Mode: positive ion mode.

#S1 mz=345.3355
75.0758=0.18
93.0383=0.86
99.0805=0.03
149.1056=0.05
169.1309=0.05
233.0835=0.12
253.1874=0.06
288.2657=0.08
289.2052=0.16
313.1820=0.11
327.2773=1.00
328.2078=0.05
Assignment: Tentative composition C21H45O3+. A better scan would help confirm this. Much of the strong signal is not assigned to this ion. RT 28.9 min.

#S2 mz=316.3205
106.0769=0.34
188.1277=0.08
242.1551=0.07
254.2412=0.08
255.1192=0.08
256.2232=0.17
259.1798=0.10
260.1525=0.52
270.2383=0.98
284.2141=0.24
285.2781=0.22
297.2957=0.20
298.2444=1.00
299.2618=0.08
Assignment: Tentative composition C19H42NO2+. Much of the strong signal is not assigned to this ion. RT 28.9 min.

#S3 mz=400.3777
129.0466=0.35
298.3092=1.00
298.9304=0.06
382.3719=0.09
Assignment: Tentative composition C24H50NO3+. A better scan would help confirm this. RT 29.0 min.
Annotated peaks: 298.3092 = C19H40NO+

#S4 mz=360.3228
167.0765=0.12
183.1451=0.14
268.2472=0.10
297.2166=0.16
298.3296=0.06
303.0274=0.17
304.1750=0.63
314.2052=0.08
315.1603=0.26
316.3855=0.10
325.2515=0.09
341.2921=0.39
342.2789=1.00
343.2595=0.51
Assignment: Composition C22H43NNaO+; not identified further. Another ion of the same compound would help confirm this. RT 29.0 min.

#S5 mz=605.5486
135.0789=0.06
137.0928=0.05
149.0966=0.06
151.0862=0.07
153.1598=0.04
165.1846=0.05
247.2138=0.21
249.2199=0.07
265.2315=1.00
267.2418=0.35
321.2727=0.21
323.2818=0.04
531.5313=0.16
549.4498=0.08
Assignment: Composition C39H73O4+; not identified further. A better scan would help confirm this. Much of the strong signal is not assigned to this ion. RT 29.0 min.

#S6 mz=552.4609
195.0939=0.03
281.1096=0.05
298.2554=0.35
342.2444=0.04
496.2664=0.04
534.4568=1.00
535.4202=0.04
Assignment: Tentative composition C33H62NO5+. A better scan would help confirm this. RT 29.0 min.

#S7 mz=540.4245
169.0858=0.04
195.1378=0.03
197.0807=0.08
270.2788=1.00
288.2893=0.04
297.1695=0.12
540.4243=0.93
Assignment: Tentative composition C31H58NO6+. A better scan would help confirm this. RT 29.1 min.
Annotated peaks: 540.4243 = C31H58NO6+ (precursor); 297.1695 = C16H25O5+; 270.2788 = C17H36NO+; 197.0807 = C10H13O4+; 169.0858 = C9H13O3+

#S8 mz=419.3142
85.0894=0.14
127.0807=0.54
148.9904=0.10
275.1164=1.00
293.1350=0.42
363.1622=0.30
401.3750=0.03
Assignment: Tentative composition C26H43O4+. A better scan would help confirm this. Much of the strong signal is not assigned to this ion. RT 29.1 min.

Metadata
Source: Homo sapiens
Instrument: LTQ Orbitrap Velos
Preparation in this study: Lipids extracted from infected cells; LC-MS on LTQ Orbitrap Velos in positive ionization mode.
Run details: treatment: mock infection; material: cells; strain: 2B4; method: lipidomics, positive ionization, LTQ Orbitrap Velos; dose: MOI 5; time: 12 h post-infection
Dataset: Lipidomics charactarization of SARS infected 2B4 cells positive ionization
